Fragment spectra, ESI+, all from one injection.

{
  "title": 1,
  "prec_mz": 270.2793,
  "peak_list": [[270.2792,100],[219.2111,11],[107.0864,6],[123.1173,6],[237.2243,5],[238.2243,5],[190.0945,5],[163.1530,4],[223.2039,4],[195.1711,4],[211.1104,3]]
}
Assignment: Tentative composition C17H36NO+. It comes off at 8.3 min.

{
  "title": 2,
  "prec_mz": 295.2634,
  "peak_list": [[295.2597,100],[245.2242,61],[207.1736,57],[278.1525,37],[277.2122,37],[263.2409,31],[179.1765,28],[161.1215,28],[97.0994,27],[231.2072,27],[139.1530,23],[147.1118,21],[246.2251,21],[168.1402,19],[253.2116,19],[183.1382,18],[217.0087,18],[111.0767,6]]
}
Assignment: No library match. No confident formula. Precursor loses CH4O to 263.2409. It comes off at 8.3 min.

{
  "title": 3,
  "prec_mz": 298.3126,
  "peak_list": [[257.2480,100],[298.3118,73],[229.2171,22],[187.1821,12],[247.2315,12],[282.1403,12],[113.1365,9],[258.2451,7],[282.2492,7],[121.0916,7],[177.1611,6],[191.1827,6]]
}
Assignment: Tentative composition C19H40NO+. Much of the strong signal is not assigned to this ion. It comes off at 8.3 min.

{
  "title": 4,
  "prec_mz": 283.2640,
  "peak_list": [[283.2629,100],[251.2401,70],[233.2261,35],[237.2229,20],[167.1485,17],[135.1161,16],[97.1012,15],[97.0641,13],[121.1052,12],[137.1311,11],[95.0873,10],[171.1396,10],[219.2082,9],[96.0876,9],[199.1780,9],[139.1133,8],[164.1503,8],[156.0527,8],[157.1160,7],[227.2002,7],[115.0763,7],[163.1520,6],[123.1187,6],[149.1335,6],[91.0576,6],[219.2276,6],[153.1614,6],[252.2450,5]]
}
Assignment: Probably FA 17:1 methyl ester, C18H34O2, as [M+H]+. It comes off at 8.3 min.
Assigned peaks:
- 95.0873 C7H11+
- 97.0641 C6H9O+
- 97.1012 C7H13+
- 115.0763 C6H11O2+
- 123.1187 C9H15+
- 139.1133 C9H15O+
- 149.1335 C11H17+
- 171.1396 C10H19O2+
- 227.2002 C14H27O2+ (C4H8 lost)
- 233.2261 C17H29+ (CH6O2 lost)
- 237.2229 C16H29O+ (C2H6O lost)
- 251.2401 C17H31O+ (CH4O lost)
- 283.2629 C18H35O2+ precursor

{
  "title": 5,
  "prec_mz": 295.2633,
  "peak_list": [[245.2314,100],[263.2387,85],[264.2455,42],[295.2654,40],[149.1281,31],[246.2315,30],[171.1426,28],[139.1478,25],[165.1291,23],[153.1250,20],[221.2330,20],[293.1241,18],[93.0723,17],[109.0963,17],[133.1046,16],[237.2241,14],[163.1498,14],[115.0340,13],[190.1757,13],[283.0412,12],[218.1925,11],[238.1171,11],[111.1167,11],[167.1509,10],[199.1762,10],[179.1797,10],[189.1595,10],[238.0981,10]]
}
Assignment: Ion formula C19H35O2+; adduct and structure open. Much of the strong signal is not assigned to this ion. It comes off at 8.4 min.

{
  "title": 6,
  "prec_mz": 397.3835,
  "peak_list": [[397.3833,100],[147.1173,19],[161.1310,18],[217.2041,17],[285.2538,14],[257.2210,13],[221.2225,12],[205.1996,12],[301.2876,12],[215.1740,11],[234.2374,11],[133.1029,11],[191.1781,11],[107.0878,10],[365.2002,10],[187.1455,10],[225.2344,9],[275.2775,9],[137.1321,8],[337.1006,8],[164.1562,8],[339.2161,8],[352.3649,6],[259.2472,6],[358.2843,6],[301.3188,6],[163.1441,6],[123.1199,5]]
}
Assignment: Ion formula C29H49+; adduct and structure open. A better scan would help confirm this. It comes off at 8.4 min.

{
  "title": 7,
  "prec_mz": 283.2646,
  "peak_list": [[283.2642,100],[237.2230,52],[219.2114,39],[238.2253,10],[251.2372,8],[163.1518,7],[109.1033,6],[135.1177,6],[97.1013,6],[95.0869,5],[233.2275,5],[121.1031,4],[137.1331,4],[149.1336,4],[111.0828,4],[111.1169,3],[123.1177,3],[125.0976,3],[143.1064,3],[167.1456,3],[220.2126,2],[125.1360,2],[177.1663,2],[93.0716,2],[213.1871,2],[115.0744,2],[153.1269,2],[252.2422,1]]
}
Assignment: Likely formula C18H34O2 ([M+H]+, ion C18H35O2+). Class: Fatty Acyls. It comes off at 8.4 min.
Assigned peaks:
- 93.0716 C7H9+
- 95.0869 C7H11+
- 97.1013 C7H13+
- 111.1169 C8H15+
- 121.1031 C9H13+
- 123.1177 C9H15+
- 125.0976 C8H13O+
- 135.1177 C10H15+
- 137.1331 C10H17+
- 143.1064 C8H15O2+
- 149.1336 C11H17+
- 213.1871 C13H25O2+ (C5H10 lost)
- 219.2114 C16H27+ (C2H8O2 lost)
- 233.2275 C17H29+ (CH6O2 lost)
- 237.2230 C16H29O+ (C2H6O lost)
- 251.2372 C17H31O+ (CH4O lost)
- 283.2642 C18H35O2+ precursor

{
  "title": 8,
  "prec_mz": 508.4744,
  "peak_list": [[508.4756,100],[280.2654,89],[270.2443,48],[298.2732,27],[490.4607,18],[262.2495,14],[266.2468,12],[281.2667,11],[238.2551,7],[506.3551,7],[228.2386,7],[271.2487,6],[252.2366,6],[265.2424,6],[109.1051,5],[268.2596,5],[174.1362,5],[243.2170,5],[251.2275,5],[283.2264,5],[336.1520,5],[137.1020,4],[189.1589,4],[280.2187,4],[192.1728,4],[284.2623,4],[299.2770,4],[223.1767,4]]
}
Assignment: Tentatively the lipid Cer 32:2;O2 (C32H61NO3, [M+H]+). It comes off at 8.5 min.
Assigned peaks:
- 238.2551 C16H32N+
- 270.2443 C16H32NO2+
- 280.2654 C18H34NO+
- 283.2264 C17H31O3+
- 284.2623 C17H34NO2+
- 508.4756 C32H62NO3+ precursor

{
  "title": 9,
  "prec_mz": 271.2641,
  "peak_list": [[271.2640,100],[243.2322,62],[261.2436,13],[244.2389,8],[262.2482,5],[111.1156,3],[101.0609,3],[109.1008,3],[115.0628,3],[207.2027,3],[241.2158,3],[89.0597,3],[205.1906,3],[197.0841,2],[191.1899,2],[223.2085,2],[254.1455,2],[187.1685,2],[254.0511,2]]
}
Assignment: Likely formula C17H34O2 ([M+H]+, ion C17H35O2+). Class: Fatty Acyls. It comes off at 8.5 min.
Assigned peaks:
- 101.0609 C5H9O2+
- 109.1008 C8H13+
- 241.2158 C15H29O2+ (C2H6 lost)
- 243.2322 C15H31O2+ (C2H4 lost)
- 271.2640 C17H35O2+ precursor
Structure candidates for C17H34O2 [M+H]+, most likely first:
- Ethyl pentadecanoate, CCCCCCCCCCCCCCC(=O)OCC (30%)
- other (70%)

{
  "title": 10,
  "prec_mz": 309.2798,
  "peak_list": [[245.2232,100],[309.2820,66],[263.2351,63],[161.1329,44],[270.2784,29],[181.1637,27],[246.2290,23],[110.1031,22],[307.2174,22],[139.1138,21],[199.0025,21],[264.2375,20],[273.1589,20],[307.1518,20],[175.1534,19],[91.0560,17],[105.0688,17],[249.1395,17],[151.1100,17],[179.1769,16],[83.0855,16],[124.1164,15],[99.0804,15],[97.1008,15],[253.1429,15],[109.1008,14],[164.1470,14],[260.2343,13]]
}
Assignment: Tentative composition C20H37O2+. Much of the strong signal is not assigned to this ion. It comes off at 8.5 min.

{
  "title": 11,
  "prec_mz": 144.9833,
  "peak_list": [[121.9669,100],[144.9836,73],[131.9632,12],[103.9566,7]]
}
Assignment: Reads as chromium adduct ion (CrC2H7NO3+). It comes off at 8.5 min.

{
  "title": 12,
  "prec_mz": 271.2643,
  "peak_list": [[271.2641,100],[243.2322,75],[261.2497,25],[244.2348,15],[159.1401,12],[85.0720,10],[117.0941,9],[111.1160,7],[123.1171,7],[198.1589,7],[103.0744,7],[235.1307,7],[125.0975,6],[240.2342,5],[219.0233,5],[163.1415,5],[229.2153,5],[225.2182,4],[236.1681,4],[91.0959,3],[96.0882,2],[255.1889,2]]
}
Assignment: Tentatively Ethyl pentadecanoate, CCCCCCCCCCCCCCC(=O)OCC or a related isomer (C17H34O2, [M+H]+). Class: Fatty Acyls. A better scan would help confirm this. It comes off at 8.5 min.
Assigned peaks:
- 123.1171 C9H15+
- 125.0975 C8H13O+
- 159.1401 C9H19O2+
- 243.2322 C15H31O2+ (C2H4 lost)
- 271.2641 C17H35O2+ precursor
Structure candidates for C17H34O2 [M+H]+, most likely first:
- Ethyl pentadecanoate, CCCCCCCCCCCCCCC(=O)OCC (64%)
- other (36%)

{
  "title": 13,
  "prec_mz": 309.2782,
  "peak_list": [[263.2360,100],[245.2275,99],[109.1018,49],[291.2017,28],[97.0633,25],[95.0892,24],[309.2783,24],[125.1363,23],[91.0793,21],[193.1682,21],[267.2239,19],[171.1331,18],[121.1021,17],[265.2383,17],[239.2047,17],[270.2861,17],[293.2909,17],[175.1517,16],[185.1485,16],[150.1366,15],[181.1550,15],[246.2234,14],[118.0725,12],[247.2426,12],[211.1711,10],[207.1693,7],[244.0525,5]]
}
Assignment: Ion formula C20H37O2+; adduct and structure open. It comes off at 8.6 min.

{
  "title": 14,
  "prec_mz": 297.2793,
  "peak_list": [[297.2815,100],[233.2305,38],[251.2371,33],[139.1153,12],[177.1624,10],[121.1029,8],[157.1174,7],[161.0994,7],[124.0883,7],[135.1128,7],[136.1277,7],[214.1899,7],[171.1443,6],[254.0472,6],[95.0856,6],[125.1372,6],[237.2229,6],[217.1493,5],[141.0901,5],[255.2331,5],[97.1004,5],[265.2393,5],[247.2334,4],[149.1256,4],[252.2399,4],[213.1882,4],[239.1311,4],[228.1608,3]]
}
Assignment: Tentative composition C19H37O2+. It comes off at 8.6 min.

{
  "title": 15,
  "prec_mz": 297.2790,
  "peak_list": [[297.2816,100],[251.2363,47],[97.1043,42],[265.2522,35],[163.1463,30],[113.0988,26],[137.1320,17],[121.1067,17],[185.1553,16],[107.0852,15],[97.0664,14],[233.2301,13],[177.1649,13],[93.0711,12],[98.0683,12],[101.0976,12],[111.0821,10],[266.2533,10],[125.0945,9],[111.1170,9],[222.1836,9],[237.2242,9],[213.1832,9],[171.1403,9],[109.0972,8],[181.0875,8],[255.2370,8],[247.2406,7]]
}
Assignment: Ion formula C19H37O2+; adduct and structure open. It comes off at 8.6 min.

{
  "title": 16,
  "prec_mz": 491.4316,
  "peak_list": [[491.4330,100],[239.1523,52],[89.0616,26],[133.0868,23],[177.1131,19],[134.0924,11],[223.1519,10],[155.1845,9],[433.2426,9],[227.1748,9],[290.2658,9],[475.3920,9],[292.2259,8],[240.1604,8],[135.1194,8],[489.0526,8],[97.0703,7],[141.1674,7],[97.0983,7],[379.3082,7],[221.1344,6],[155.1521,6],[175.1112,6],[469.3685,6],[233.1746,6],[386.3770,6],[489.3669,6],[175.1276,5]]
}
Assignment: Ion formula C28H59O6+; adduct and structure open. A better scan would help confirm this. It comes off at 8.6 min.

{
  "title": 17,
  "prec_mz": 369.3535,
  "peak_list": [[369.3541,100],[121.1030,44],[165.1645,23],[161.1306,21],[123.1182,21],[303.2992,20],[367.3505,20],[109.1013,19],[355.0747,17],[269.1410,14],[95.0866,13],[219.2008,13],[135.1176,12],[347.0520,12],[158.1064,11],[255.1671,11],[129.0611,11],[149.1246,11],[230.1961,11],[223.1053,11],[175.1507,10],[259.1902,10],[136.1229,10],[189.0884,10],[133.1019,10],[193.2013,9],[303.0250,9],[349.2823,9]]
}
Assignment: Tentative composition C27H45+. A better scan would help confirm this. It comes off at 8.7 min.

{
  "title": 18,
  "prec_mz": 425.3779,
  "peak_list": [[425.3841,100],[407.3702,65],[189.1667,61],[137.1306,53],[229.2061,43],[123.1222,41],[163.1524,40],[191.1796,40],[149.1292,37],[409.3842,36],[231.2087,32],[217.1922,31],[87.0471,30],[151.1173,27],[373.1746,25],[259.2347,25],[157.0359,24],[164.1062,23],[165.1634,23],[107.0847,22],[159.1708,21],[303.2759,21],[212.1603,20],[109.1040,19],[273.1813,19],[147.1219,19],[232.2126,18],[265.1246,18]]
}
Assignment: Ion formula C30H49O+; adduct and structure open. Much of the strong signal is not assigned to this ion. It comes off at 8.7 min.

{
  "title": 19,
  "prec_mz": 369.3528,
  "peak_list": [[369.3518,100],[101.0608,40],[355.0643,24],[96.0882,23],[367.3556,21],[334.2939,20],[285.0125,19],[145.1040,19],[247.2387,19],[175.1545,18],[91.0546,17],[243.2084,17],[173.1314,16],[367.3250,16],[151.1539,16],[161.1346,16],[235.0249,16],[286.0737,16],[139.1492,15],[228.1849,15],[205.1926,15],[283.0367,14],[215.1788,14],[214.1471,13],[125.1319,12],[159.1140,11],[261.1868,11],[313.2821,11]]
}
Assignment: Tentative composition C27H45+. A better scan would help confirm this. It comes off at 8.7 min.

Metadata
Organism: Homo sapiens
MS platform: maXis
Preparation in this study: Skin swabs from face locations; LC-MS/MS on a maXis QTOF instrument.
Material: facial skin swab
Treatment: Colgate facial cleanser
Time: day 14, 4 hours after use
Project: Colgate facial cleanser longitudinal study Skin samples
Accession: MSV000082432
